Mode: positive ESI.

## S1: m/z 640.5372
374.081[3]
371.227[4]
290.105[3]
221.139[3]
200.952[7]
177.113[16]
149.926[2]
133.086[41]
125.133[3]
124.865[2]
117.091[4]
111.117[4] <C8H15+>
107.945[3]
97.101[6] <C7H13+>
89.060[100]
87.044[4]
85.101[19] <C6H13+>
83.086[4]
73.065[6] <C4H9O+>
71.086[23] <C5H11+>
69.070[3]
64.978[3]
62.918[2]
57.070[24] <C4H9+>
ID: [M+NH4]+ of C34H70O9; a weak lead is CCCCCCCCCCCCCCCCCCOCCOCCOCCOCCOCCOCCOCCOCCO or something close to it. (p = 0.62). RT 13.0 min.
Structure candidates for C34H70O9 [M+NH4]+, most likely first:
CCCCCCCCCCCCCCCCCCOCCOCCOCCOCCOCCOCCOCCOCCO: 0.62
none of these: 0.38

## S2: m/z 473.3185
473.322[9] <precursor>
417.256[33] <C25H38O3P+ (C4H8 lost)>
361.194[100] <C21H30O3P+ (C8H16 lost)>
305.130[49] <C17H22O3P+ (C12H24 lost)>
305.098[5]
249.068[21] <C13H14O3P+>
200.953[15]
190.814[3]
159.902[3]
135.963[3]
89.955[3]
64.978[18]
57.070[8] <C4H9+>
56.945[2]
50.045[2]
ID: Likely formula C29H45O3P ([M+H]+, ion C29H46O3P+). Class: Benzene and substituted derivatives. (p = 0.89). RT 12.5 min.
Structure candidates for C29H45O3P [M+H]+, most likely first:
CC(C)(C)c1ccc(OP(C)(=O)Oc2ccc(C(C)(C)C)cc2C(C)(C)C)c(C(C)(C)C)c1: 0.25
bis(2,4-ditert-butylphenyl) methyl phosphite, COP(Oc1ccc(C(C)(C)C)cc1C(C)(C)C)Oc1ccc(C(C)(C)C)cc1C(C)(C)C: 0.14
Cc1cc(C(C)(C)C)c(OP(O)Oc2ccc(C(C)(C)C)cc2C(C)(C)C)c(C(C)(C)C)c1: 0.11
none of these: 0.50

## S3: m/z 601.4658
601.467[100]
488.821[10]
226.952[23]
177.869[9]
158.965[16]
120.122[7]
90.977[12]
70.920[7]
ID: Composition C32H66NaO8+; not identified further. Another ion of the same compound would help confirm this. RT 12.9 min.

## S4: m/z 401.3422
401.342[100] <precursor>
383.330[10]
365.321[6] <C27H41+ (2 H2O lost)>
275.238[2] <C19H31O+ (C8H14O lost)>
271.206[2] <C19H27O+ (C8H18O lost)>
219.210[2] <C16H27+ (C11H18O2 lost)>
215.142[2]
175.112[6] <C12H15O+>
173.132[2] <C13H17+>
171.118[2] <C13H15+>
163.111[2] <C11H15O+>
161.132[3] <C12H17+>
161.096[2] <C11H13O+>
159.117[4] <C12H15+>
157.101[3] <C12H13+>
149.133[2] <C11H17+>
149.097[2] <C10H13O+>
147.117[3] <C11H15+>
145.101[2] <C11H13+>
135.117[4] <C10H15+>
135.081[2] <C9H11O+>
133.101[3] <C10H13+>
123.117[4] <C9H15+>
121.101[3] <C9H13+>
119.086[2] <C9H11+>
109.101[5] <C8H13+>
107.085[4] <C8H11+>
107.049[2] <C7H7O+>
97.101[2] <C7H13+>
95.086[14] <C7H11+>
93.070[3] <C7H9+>
83.086[3] <C6H11+>
81.070[13] <C6H9+>
71.086[3] <C5H11+>
69.070[3] <C5H9+>
67.054[2] <C5H7+>
ID: Likely 7-Oxocholesterol, CC(C)CCCC(C)C1CCC2C3C(=O)C=C4CC(O)CCC4(C)C3CCC12C or a close isomer (C27H44O2, [M+H]+). (p = 0.76). RT 12.7 min.
Structure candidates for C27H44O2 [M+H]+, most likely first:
7-Oxocholesterol, CC(C)CCCC(C)C1CCC2C3C(=O)C=C4CC(O)CCC4(C)C3CCC12C: 0.35
CC(C)CCCC(C)C1CCC2C3C(=O)C4OC45CCCCC5(C)C3CCC12C: 0.06
CC(C)CCCC(C)C1CCC2C3C(C=O)=C4CC(O)CCC4(C)C3CCC12C: 0.04
CC(C)CCCC(C)C1CCC2C3C(=O)C=C4CCCC(O)C4(C)C3CCC12C: 0.04
CC(C)CCCC(C)C1CCC2C3=C(CCC21C)C1(C)CCC(O)CC1C(=O)C3 (in silico): 0.03
none of these: 0.48

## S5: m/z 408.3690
391.342[49] <C22H47O5+ (NH3 lost)>
195.123[40] <C8H19O5+>
151.097[7] <C6H15O4+>
133.086[40]
120.004[5]
101.954[6]
89.060[100]
85.101[19] <C6H13+>
73.982[6]
71.086[23] <C5H11+>
57.070[20] <C4H9+>
ID: [M+NH4]+ of C22H46O5; a weak lead is 2-[2-[2-(2-tetradecoxyethoxy)ethoxy]ethoxy]ethanol, CCCCCCCCCCCCCCOCCOCCOCCOCCO or something close to it. (p = 0.69). RT 12.0 min.
Structure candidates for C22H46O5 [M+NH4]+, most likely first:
2-[2-[2-(2-tetradecoxyethoxy)ethoxy]ethoxy]ethanol, CCCCCCCCCCCCCCOCCOCCOCCOCCO: 0.69
none of these: 0.31

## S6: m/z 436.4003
436.400[19] <precursor>
391.342[91] <C22H47O5+ (C2H7N lost)>
195.123[43] <C8H19O5+>
193.958[7]
177.112[12]
154.012[6]
133.086[49]
89.060[100]
85.101[10] <C6H13+>
71.086[21] <C5H11+>
57.070[11] <C4H9+>
53.914[5]
ID: [M+NH4]+ of C24H50O5; a weak lead is 2-[2-[2-(2-hexadecoxyethoxy)ethoxy]ethoxy]ethanol, CCCCCCCCCCCCCCCCOCCOCCOCCOCCO or something close to it. (p = 0.58). RT 12.0 min.
Structure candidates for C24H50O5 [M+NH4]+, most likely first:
2-[2-[2-(2-hexadecoxyethoxy)ethoxy]ethoxy]ethanol, CCCCCCCCCCCCCCCCOCCOCCOCCOCCO: 0.58
none of these: 0.42

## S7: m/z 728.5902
723.797[4]
671.269[4]
660.739[3]
418.179[4]
369.835[4]
184.889[5]
177.112[13]
133.086[54]
117.091[7] <C6H13O2+>
97.101[7] <C7H13+>
89.060[100]
87.044[9] <C4H7O2+>
85.101[18] <C6H13+>
73.065[6] <C4H9O+>
71.086[24] <C5H11+>
69.070[3]
57.070[23] <C4H9+>
ID: [M+NH4]+ of C38H78O11; a weak lead is CCCCCCCCCCCCCCCCCCOCCOCCOCCOCCOCCOCCOCCOCCOCCOCCO or something close to it. (p = 0.69). RT 12.9 min.
Structure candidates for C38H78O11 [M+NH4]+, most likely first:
CCCCCCCCCCCCCCCCCCOCCOCCOCCOCCOCCOCCOCCOCCOCCOCCO: 0.69
none of these: 0.31

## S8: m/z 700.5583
505.786[3]
496.458[3]
355.839[2]
313.311[3]
308.367[3]
301.863[2]
281.076[2]
223.929[3]
221.139[3]
177.113[13] <C8H17O4+>
161.117[3]
133.086[46] <C6H13O3+>
117.091[7] <C6H13O2+>
111.117[4]
97.102[7] <C7H13+>
89.060[100] <C4H9O2+>
87.044[9] <C4H7O2+>
85.101[14] <C6H13+>
83.086[6] <C6H11+>
81.008[2]
73.910[2]
73.065[9] <C4H9O+>
71.086[24] <C5H11+>
69.070[3]
57.070[24] <C4H9+>
ID: [M+NH4]+ of C36H74O11; a weak lead is CCCCCCCCCCCCCCCCOCCOCCOCCOCCOCCOCCOCCOCCOCCOCCO or something close to it. (p = 0.50). RT 12.3 min.
Structure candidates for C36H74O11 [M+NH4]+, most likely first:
CCCCCCCCCCCCCCCCOCCOCCOCCOCCOCCOCCOCCOCCOCCOCCO: 0.50
none of these: 0.50

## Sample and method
Sample origin: Mus musculus
Mass spectrometer: Q Exactive
Preparation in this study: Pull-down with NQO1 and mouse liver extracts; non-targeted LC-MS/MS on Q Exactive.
Material: liver extract
Dataset: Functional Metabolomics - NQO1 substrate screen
